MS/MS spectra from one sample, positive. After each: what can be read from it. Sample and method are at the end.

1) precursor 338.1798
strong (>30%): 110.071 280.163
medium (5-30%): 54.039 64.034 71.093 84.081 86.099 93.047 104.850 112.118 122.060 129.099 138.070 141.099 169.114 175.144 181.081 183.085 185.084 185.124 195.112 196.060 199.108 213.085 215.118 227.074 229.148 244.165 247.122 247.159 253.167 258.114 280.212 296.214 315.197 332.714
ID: Small ions: 110.071 C5H8N3+, 84.081 C5H10N+. Eluted at 150 s.

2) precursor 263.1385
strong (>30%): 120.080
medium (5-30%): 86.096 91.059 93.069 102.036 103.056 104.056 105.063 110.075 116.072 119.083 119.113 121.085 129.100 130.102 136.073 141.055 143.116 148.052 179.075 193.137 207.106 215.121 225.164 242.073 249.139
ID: Ion C14H19N2O3+, likely [M+H]+ of C14H18N2O3; structure open. Eluted at 183 s.

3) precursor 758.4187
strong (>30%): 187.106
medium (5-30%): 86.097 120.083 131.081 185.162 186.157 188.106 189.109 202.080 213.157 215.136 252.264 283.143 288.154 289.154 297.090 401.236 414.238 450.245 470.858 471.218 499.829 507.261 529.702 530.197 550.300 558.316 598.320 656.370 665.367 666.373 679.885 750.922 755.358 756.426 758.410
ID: Small ions: 131.081 C5H11N2O2+, 86.097 C5H12N+. Eluted at 222 s.

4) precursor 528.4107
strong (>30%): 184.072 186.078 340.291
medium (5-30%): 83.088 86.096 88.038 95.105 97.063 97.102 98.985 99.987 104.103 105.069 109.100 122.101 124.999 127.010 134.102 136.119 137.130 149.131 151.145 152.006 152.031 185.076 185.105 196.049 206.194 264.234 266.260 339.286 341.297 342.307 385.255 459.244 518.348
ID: Small ions: 105.069 C8H9+, 86.096 C5H12N+. Eluted at 402 s.

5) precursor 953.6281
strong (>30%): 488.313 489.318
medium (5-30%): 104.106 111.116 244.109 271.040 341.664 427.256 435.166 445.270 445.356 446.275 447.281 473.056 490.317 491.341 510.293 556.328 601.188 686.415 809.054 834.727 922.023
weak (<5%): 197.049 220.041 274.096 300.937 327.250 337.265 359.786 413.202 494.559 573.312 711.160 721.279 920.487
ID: Tentative composition C46H96N2NaO12P2+. This ion alone may not settle the call. Confidence 0.75. Eluted at 448 s.
Annotated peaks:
104.106 C5H14NO+
111.116 C8H15+
327.250 C17H36NaO4+

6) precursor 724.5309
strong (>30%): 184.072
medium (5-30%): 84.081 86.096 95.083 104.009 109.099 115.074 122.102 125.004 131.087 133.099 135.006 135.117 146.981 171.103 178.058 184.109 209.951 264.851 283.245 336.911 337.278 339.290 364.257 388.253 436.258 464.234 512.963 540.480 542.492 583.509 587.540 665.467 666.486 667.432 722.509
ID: Small ions: 135.117 C10H15+, 86.096 C5H12N+, 84.081 C5H10N+. Eluted at 481 s.

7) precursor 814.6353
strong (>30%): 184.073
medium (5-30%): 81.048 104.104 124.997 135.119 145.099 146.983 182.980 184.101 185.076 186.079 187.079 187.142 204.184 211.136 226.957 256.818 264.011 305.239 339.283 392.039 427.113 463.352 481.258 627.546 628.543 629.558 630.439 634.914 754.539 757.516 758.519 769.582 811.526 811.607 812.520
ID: Ion C46H89NO8P+, likely [M+H]+ of C46H88NO8P; structure open. Class: Glycerophospholipids. Confidence 0.74. Eluted at 482 s.
Annotated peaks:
463.352 C25H52O5P+
627.546 C38H76O4P+
628.543 C37H75NO4P+

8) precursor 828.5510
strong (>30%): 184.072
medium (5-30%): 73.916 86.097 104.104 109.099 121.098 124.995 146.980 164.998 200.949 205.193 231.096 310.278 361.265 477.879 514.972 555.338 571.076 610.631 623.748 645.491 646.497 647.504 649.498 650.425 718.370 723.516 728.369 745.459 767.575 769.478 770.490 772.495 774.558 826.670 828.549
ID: Tentative composition C48H79NO8P+. Class: Glycerophospholipids. Confidence 0.74. Eluted at 521 s.
Annotated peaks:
86.097 C5H12N+
769.478 C45H70O8P+ loss of C3H9N
772.495 C44H71NO8P+ loss of C4H8
828.549 C48H79NO8P+ (precursor)

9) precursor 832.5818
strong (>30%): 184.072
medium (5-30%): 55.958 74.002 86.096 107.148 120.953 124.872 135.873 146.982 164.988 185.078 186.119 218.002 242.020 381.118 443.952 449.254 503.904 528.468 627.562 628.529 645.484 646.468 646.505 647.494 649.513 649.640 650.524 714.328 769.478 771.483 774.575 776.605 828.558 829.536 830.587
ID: Tentative composition C48H83NO8P+. Eluted at 527 s.

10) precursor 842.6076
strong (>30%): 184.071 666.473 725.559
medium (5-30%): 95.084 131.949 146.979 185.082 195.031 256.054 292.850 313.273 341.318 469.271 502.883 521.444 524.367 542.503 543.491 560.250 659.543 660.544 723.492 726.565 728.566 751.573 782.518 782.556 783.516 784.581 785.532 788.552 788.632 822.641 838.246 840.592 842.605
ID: Tentative composition C48H86NNaO7P+. This ion alone may not settle the call. Confidence 0.73. Eluted at 546 s.
Annotated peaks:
256.054 C5H16NNaO7P+
313.273 C19H37O3+
659.543 C45H71O3+
751.573 C46H81NaO4P+ loss of C2H5NO3
782.556 C46H80NaO6P+•
784.581 C48H81O6P+•
785.532 C44H77NNaO7P+•
788.552 C44H80NNaO7P+ loss of C4H6
842.605 C48H86NNaO7P+ (precursor)

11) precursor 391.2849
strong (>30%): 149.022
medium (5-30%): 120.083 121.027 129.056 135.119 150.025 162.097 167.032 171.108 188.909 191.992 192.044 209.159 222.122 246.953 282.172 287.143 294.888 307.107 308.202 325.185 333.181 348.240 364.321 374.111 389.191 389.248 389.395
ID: Ion C24H39O4+, likely [M+H]+ of C24H38O4; structure open. Some main peaks are unassigned, so the spectrum may be mixed. Eluted at 582 s.

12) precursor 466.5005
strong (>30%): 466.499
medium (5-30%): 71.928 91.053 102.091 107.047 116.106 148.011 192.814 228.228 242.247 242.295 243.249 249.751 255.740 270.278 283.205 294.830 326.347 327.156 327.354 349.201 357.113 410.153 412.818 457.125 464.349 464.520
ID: Tentative composition C31H64NO+. A better scan would help confirm this. Eluted at 586 s.

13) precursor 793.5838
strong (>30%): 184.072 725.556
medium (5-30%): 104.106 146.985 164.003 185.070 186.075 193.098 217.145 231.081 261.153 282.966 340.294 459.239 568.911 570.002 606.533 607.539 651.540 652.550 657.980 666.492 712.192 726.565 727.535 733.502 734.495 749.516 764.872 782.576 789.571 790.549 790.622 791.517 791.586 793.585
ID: Tentative composition C45H82N2O7P+. Confidence 0.60. Eluted at 600 s.
Annotated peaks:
146.985 C4H4O4P+
185.070 C11H9N2O+
231.081 C17H11O+
725.556 C41H78N2O6P+ loss of C4H4O
727.535 C40H76N2O7P+ loss of C5H6
793.585 C45H82N2O7P+ (precursor)

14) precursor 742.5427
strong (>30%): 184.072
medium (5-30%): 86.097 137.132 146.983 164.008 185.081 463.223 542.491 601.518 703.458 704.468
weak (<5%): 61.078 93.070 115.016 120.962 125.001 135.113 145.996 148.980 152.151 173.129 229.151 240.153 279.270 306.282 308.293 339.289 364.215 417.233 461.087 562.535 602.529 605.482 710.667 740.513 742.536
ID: Small ions: 137.132 C10H17+, 86.097 C5H12N+. Eluted at 605 s.

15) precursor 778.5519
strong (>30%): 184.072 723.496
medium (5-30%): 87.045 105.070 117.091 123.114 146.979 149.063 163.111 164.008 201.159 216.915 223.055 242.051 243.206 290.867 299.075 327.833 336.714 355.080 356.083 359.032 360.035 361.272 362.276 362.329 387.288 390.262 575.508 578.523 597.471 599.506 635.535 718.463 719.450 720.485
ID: Small ions: 105.070 C8H9+, 87.045 C4H7O2+. Eluted at 630 s.

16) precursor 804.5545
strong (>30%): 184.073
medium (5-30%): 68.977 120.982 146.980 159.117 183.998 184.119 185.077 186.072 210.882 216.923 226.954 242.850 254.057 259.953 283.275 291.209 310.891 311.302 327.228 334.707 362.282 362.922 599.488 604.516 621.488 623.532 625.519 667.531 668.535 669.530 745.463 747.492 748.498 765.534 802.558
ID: Likely the lipid PC 38:7 (C46H78NO8P, [M+H]+). Confidence 0.74. Eluted at 642 s.
Annotated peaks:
159.117 C12H15+
254.057 C11H13NO4P+
327.228 C15H36O5P+
668.535 C39H75NO5P+
747.492 C43H72O8P+ loss of C3H7N
748.498 C43H73O8P+•
765.534 C43H76NO8P+•

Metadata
Organism: Homo sapiens
Mass spectrometer: maXis
Material: sputum
Method: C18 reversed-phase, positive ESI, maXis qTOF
Title: Cross Sectional CF Sputum Samples
